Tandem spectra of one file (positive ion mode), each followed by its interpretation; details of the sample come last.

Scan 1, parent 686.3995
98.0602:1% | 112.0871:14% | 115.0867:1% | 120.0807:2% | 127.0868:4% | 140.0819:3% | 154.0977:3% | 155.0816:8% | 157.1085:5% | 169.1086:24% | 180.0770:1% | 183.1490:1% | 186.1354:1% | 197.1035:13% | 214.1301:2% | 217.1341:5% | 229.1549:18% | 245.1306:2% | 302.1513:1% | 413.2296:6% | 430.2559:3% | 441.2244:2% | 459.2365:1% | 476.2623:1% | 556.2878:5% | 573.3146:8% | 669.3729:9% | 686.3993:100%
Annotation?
[M+H]+ of C33H51N9O7; a weak lead is CCC(C)C(NC(=O)C1CCCN1C(=O)C(Cc1ccccc1)NC(=O)C1CCCN1C(=O)CNC(=O)C(N)CCCNC(=N)N)C(=O)O or something close to it. Likely class: Polypeptides. Eluted at 152 s.
Chance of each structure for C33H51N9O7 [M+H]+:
69% CCC(C)C(NC(=O)C1CCCN1C(=O)C(Cc1ccccc1)NC(=O)C1CCCN1C(=O)CNC(=O)C(N)CCCNC(=N)N)C(=O)O
31% something else
Peak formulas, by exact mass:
686.3993 precursor
669.3729 C33H49N8O7+ loss of NH3
573.3146 C27H41N8O6+
556.2878 C27H38N7O6+
441.2244 C22H29N6O4+
302.1513 C16H20N3O3+
229.1549 C11H21N2O3+
217.1341 C13H17N2O+
214.1301 C8H16N5O2+
197.1035 C8H13N4O2+
186.1354 C7H16N5O+
183.1490 C10H19N2O+
180.0770 C8H10N3O2+
169.1086 C7H13N4O+
157.1085 C6H13N4O+
155.0816 C7H11N2O2+
154.0977 C7H12N3O+
140.0819 C6H10N3O+
127.0868 C6H11N2O+
120.0807 C8H10N+
115.0867 C5H11N2O+
112.0871 C5H10N3+
98.0602 C5H8NO+

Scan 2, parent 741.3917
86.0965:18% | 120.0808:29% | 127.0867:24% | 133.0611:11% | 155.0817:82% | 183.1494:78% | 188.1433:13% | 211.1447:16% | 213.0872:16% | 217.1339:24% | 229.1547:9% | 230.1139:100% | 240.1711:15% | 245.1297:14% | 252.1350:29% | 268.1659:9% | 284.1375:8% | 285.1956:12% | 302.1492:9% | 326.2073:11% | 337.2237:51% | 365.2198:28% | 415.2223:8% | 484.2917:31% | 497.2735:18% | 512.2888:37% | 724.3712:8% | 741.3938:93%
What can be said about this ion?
Likely formula C36H52N8O9 ([M+H]+, ion C36H53N8O9+). Eluted at 146 s.
Chance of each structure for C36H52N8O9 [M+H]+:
47% CCC(C)C(NC(=O)C1CCCN1C(=O)CNC(=O)C1CCCN1C(=O)C(N)Cc1ccccc1)C(=O)N1CCCC1C(=O)NC(CC(N)=O)C(=O)O
53% something else
Peak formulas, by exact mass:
741.3938 precursor
724.3712 C36H50N7O9+ loss of NH3
302.1492 C16H20N3O3+
285.1956 C18H25N2O+
268.1659 C13H22N3O3+
252.1350 C12H18N3O3+
245.1297 C14H17N2O2+
240.1711 C12H22N3O2+
229.1547 C11H21N2O3+
217.1339 C13H17N2O+
213.0872 C9H13N2O4+
211.1447 C11H19N2O2+
188.1433 C13H18N+
183.1494 C10H19N2O+
155.0817 C7H11N2O2+
133.0611 C4H9N2O3+
127.0867 C6H11N2O+
120.0808 C8H10N+
86.0965 C5H12N+

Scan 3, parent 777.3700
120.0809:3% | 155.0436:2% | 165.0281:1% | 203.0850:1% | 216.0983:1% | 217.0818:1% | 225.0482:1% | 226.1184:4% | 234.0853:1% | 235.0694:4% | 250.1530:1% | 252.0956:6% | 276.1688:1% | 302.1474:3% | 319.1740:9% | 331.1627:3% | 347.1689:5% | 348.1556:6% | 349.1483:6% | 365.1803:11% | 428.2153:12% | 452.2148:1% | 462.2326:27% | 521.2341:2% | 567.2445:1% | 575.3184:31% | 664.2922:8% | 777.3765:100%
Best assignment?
Best ion formula, uncertain: C33H54N8NaO12+. Eluted at 145 s.
Peak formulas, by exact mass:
777.3765 precursor
276.1688 C13H23N3NaO2+
252.0956 C9H15N3NaO4+
250.1530 C11H21N3NaO2+
226.1184 C10H16N3O3+
120.0809 C8H10N+

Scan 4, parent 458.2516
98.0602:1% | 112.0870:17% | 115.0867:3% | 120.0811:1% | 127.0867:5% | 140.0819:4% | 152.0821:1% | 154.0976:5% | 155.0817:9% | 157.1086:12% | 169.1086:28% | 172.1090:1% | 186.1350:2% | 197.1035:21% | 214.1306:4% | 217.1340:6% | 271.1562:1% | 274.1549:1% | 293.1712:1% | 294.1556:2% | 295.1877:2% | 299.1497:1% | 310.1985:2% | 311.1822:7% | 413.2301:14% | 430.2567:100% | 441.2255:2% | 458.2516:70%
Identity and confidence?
Best ion formula, uncertain: C22H32N7O4+. Eluted at 153 s.
Chance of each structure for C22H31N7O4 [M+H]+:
8% N=C(N)NCCCC1NC(=O)CNC(=O)C2CCCN2C(=O)C(Cc2ccccc2)NC1=O (in silico)
4% N=C(N)NCCCC1NC(=O)C(Cc2ccccc2)NC(=O)C2CCCN2C(=O)CNC1=O (in silico)
88% something else
Peak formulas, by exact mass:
458.2516 precursor
430.2567 C21H32N7O3+ loss of CO
413.2301 C21H29N6O3+ loss of CH3NO
311.1822 C13H23N6O3+
217.1340 C13H17N2O+
197.1035 C8H13N4O2+
169.1086 C7H13N4O+
157.1086 C6H13N4O+
155.0817 C7H11N2O2+
154.0976 C7H12N3O+
140.0819 C6H10N3O+
127.0867 C6H11N2O+
112.0870 C5H10N3+

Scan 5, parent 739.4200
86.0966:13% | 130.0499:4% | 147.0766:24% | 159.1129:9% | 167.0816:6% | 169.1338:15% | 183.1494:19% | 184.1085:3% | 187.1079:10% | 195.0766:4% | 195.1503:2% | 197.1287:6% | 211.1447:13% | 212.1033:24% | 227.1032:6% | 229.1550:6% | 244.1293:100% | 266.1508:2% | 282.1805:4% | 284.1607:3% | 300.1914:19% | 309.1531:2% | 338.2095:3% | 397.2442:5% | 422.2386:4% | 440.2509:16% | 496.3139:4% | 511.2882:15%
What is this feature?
Small ions: 147.0766 C5H11N2O3+, 86.0966 C5H12N+. No confident formula. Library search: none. Eluted at 144 s.

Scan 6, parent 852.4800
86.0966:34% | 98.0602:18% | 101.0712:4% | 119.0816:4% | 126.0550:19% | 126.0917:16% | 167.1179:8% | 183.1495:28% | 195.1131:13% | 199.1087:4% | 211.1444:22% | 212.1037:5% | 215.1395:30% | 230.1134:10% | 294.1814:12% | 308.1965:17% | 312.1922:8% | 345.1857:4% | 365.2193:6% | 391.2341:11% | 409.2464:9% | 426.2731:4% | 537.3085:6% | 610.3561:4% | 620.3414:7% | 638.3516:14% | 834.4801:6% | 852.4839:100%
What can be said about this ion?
Best ion formula, uncertain: C39H66N9O12+. Eluted at 154 s.
Peak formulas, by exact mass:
852.4839 precursor
308.1965 C16H26N3O3+
294.1814 C15H24N3O3+
230.1134 C9H16N3O4+
215.1395 C10H19N2O3+
212.1037 C9H14N3O3+
211.1444 C11H19N2O2+
199.1087 C9H15N2O3+
195.1131 C10H15N2O2+
183.1495 C10H19N2O+
167.1179 C9H15N2O+
126.0917 C7H12NO+
126.0550 C6H8NO2+
119.0816 C4H11N2O2+
101.0712 C4H9N2O+
98.0602 C5H8NO+
86.0966 C5H12N+

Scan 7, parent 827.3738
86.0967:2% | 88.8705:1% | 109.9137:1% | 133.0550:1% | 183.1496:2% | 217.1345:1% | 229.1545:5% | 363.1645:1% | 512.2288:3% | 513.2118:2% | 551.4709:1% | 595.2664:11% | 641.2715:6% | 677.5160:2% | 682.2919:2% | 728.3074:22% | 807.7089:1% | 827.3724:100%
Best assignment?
Likely formula C37H56N8O10S ([M+Na]+, ion C37H56N8NaO10S+). This ion alone may not settle the call. Eluted at 155 s.
Peak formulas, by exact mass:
827.3724 precursor
229.1545 C11H21N2O3+
217.1345 C13H17N2O+
183.1496 C10H19N2O+
86.0967 C5H12N+

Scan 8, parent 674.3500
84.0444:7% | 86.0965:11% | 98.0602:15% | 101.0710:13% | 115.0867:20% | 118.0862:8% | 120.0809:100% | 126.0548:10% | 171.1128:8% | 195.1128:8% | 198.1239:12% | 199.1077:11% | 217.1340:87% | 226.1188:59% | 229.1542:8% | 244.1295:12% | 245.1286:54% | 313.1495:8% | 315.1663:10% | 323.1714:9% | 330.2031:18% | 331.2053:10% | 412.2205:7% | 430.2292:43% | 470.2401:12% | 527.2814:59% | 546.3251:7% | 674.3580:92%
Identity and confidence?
Small ions: 120.0809 C8H10N+, 118.0862 C5H12NO2+, 115.0867 C5H11N2O+, 101.0710 C4H9N2O+, 98.0602 C5H8NO+, 86.0965 C5H12N+, 84.0444 C4H6NO+. Often a marker: 120.0809 (phenylalanine immonium); isomers are possible. No confident formula. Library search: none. Eluted at 155 s.

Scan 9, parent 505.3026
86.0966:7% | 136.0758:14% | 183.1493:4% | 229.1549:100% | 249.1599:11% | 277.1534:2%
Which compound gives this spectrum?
[M+H]+ of C26H40N4O6; a weak lead is CCC(C)C(NC(=O)C1CCCN1C(=O)C(NC(=O)C(N)Cc1ccc(O)cc1)C(C)CC)C(=O)O or something close to it. Eluted at 153 s.
Chance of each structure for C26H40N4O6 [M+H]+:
38% CCC(C)C(NC(=O)C1CCCN1C(=O)C(NC(=O)C(N)Cc1ccc(O)cc1)C(C)CC)C(=O)O
3% CCC(C)C(NC(=O)C1CCCN1C(=O)C(CC(C)C)NC(=O)C(N)Cc1ccc(O)cc1)C(=O)O (in silico)
3% CCC(C)C(NC(=O)C(N)Cc1ccc(O)cc1)C(=O)N1CCCC1C(=O)NC(CC(C)C)C(=O)O (in silico)
56% something else
Peak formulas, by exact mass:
249.1599 C14H21N2O2+
229.1549 C11H21N2O3+
183.1493 C10H19N2O+
136.0758 C8H10NO+
86.0966 C5H12N+

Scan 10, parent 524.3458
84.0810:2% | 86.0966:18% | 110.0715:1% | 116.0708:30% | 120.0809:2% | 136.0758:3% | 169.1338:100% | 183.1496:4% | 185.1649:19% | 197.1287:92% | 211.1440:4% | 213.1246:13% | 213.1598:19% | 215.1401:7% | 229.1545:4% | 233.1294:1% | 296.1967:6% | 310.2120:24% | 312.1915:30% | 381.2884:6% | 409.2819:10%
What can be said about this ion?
[M+H]+ of C26H45N5O6; a weak lead is CC(C)CC(NC(=O)C(N)C(C)C)C(=O)N1CCCC1C(=O)NC(C(=O)N1CCCC1C(=O)O)C(C)C or something close to it. Eluted at 149 s.
Chance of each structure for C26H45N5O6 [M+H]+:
59% CC(C)CC(NC(=O)C(N)C(C)C)C(=O)N1CCCC1C(=O)NC(C(=O)N1CCCC1C(=O)O)C(C)C
3% CCC(C)C(NC(=O)C(N)C(C)C)C(=O)N1CCCC1C(=O)NC(C(=O)N1CCCC1C(=O)O)C(C)C (in silico)
38% something else
Peak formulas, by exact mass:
409.2819 C21H37N4O4+
312.1915 C15H26N3O4+
310.2120 C16H28N3O3+
296.1967 C15H26N3O3+
229.1545 C11H21N2O3+
215.1401 C10H19N2O3+
213.1598 C11H21N2O2+
213.1246 C10H17N2O3+
211.1440 C11H19N2O2+
197.1287 C10H17N2O2+
185.1649 C10H21N2O+
183.1496 C10H19N2O+
169.1338 C9H17N2O+
116.0708 C5H10NO2+
86.0966 C5H12N+

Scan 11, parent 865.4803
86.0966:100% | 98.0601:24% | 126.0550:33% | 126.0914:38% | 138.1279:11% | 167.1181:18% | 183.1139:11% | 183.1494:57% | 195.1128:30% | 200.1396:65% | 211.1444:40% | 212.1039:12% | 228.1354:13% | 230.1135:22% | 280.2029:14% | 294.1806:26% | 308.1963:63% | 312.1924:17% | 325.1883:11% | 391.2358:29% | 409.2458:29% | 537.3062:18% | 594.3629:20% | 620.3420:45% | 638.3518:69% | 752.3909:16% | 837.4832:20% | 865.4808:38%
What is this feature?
Losses from the precursor: CO to 837.4832. Small ions: 138.1279 C9H16N+, 86.0966 C5H12N+. Often a marker: 86.0966 (leucine or isoleucine immonium); isomers are possible. No confident formula. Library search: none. Eluted at 154 s.

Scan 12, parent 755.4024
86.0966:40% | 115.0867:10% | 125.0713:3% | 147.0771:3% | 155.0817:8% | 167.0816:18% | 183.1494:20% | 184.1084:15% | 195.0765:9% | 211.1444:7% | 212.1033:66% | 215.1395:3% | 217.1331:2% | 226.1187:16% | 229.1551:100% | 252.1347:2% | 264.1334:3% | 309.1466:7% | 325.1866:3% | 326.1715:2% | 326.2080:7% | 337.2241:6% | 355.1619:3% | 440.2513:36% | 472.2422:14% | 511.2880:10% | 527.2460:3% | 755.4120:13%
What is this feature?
Small ions: 115.0867 C5H11N2O+, 86.0966 C5H12N+. Often a marker: 86.0966 (leucine or isoleucine immonium); isomers are possible. No confident formula. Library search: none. Eluted at 150 s.

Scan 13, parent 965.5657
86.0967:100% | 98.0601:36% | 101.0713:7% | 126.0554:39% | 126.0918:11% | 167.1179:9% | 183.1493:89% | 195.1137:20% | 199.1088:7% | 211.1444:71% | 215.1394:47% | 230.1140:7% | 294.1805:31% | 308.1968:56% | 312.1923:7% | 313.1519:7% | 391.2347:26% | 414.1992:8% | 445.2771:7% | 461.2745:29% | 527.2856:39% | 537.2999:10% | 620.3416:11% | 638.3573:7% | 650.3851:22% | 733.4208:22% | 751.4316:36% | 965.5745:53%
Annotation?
Small ions: 126.0918 C7H12NO+, 126.0554 C6H8NO2+, 101.0713 C4H9N2O+, 86.0967 C5H12N+. Often a marker: 86.0967 (leucine or isoleucine immonium); isomers are possible. No confident formula. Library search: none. Eluted at 153 s.

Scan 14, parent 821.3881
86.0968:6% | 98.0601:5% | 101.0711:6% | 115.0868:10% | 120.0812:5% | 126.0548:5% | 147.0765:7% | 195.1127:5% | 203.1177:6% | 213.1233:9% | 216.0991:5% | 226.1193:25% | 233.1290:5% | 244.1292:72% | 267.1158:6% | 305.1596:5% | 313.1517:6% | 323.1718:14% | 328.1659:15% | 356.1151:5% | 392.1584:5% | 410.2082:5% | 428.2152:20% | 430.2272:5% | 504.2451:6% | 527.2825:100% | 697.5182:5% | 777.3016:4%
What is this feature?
Small ions: 147.0765 C5H11N2O3+, 120.0812 C8H10N+, 115.0868 C5H11N2O+, 101.0711 C4H9N2O+, 86.0968 C5H12N+. No confident formula. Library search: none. Eluted at 150 s.

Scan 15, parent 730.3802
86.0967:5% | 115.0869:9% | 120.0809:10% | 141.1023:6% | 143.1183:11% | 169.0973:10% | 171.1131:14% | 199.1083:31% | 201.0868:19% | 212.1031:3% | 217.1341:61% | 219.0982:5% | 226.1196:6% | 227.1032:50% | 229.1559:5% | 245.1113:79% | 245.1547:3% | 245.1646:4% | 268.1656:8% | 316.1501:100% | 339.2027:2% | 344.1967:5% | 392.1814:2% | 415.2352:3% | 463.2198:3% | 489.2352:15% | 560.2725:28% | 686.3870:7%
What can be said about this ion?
Likely formula C35H51N7O10 ([M+H]+, ion C35H52N7O10+). Eluted at 144 s.
Peak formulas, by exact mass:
686.3870 C34H52N7O8+ loss of CO2
560.2725 C27H38N5O8+
489.2352 C24H33N4O7+
344.1967 C19H26N3O3+
316.1501 C13H22N3O6+
268.1656 C13H22N3O3+
245.1113 C8H15N5O4+•
229.1559 C11H21N2O3+
226.1196 C10H16N3O3+
217.1341 C13H17N2O+
201.0868 C8H13N2O4+
199.1083 C9H15N2O3+
171.1131 C8H15N2O2+
169.0973 C8H13N2O2+
143.1183 C7H15N2O+
141.1023 C7H13N2O+
120.0809 C8H10N+
115.0869 C5H11N2O+
86.0967 C5H12N+

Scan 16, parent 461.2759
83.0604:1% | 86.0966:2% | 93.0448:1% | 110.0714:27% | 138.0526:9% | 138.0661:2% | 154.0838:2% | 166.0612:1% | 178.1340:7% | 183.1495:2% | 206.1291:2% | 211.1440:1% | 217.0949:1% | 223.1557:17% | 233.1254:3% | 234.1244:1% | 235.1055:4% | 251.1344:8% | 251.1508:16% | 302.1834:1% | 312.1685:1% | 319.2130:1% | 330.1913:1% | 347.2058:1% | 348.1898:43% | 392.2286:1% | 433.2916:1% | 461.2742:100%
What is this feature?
Likely formula C22H38N4O5 ([M+Na]+, ion C22H38N4NaO5+). This scan alone may not settle the call. Eluted at 144 s.
Chance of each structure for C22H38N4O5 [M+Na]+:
5% CC(C)CC(N)C(=O)N1CCCC1C(=O)NC(CC(C)C)C(=O)N1CCCC1C(=O)O (in silico)
4% CCC(C)C(NC(=O)C1CCCN1C(=O)C(N)CC(C)C)C(=O)N1CCCC1C(=O)O (in silico)
3% CCC(C)C(N)C(=O)N1CCCC1C(=O)NC(CC(C)C)C(=O)N1CCCC1C(=O)O (in silico)
88% something else
Peak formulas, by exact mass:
461.2742 precursor
348.1898 C16H27N3NaO4+
251.1344 C8H19N4O5+
235.1055 C10H16N2NaO3+
223.1557 C11H19N4O+
206.1291 C11H16N3O+
183.1495 C10H19N2O+
178.1340 C10H16N3+
154.0838 C6H13NNaO2+
138.0661 C6H8N3O+
138.0526 C5H9NNaO2+
110.0714 C5H8N3+
86.0966 C5H12N+

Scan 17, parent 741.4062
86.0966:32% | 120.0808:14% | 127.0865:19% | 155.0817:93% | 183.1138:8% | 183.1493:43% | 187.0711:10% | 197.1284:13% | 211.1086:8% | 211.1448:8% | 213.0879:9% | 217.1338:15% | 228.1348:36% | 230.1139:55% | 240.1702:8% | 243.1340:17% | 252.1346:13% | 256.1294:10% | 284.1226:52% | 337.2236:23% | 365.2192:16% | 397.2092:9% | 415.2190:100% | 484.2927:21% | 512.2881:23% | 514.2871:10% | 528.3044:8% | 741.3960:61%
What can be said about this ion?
Small ions: 120.0808 C8H10N+, 86.0966 C5H12N+. Often a marker: 86.0966 (leucine or isoleucine immonium); isomers are possible. No confident formula. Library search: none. Eluted at 151 s.

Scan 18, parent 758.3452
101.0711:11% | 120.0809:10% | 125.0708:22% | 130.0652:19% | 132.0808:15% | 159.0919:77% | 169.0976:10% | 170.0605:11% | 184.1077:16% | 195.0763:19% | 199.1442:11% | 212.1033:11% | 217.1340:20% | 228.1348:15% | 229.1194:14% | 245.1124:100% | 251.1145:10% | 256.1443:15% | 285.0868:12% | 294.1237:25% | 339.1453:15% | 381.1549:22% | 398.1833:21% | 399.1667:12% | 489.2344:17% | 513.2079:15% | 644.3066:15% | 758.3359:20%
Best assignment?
Likely formula C34H47N9O11 ([M+H]+, ion C34H48N9O11+). This scan alone may not settle the call. Eluted at 147 s.
Peak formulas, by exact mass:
644.3066 C30H42N7O9+
294.1237 C17H16N3O2+
285.0868 C15H13N2O4+
256.1443 C15H18N3O+
251.1145 C11H15N4O3+
228.1348 C10H18N3O3+
217.1340 C13H17N2O+
212.1033 C9H14N3O3+
199.1442 C10H19N2O2+
195.0763 C9H11N2O3+
184.1077 C8H14N3O2+
170.0605 C11H8NO+
169.0976 C8H13N2O2+
159.0919 C10H11N2+
132.0808 C9H10N+
130.0652 C9H8N+
125.0708 C6H9N2O+
120.0809 C8H10N+
101.0711 C4H9N2O+

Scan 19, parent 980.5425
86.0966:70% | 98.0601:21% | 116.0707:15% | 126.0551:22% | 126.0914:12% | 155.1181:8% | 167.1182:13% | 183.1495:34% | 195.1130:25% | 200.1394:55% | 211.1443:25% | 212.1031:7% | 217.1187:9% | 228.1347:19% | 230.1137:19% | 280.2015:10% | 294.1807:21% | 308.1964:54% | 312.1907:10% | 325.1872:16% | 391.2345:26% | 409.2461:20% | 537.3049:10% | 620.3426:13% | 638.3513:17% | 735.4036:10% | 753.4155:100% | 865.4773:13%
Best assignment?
Small ions: 167.1182 C9H15N2O+, 155.1181 C8H15N2O+, 116.0707 C5H10NO2+, 86.0966 C5H12N+. Often a marker: 86.0966 (leucine or isoleucine immonium); isomers are possible. No confident formula. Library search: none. Eluted at 143 s.

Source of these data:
Organism or sample type: Bacillus subtilis
Instrument: Q Exactive
This injection: medium: LB
Study: Bacilus subtilis fungus interaction II
Keywords: B. subtilis, non-targted metabolomics, Microbe-Microbe interaction, Chemical Ecology
MassIVE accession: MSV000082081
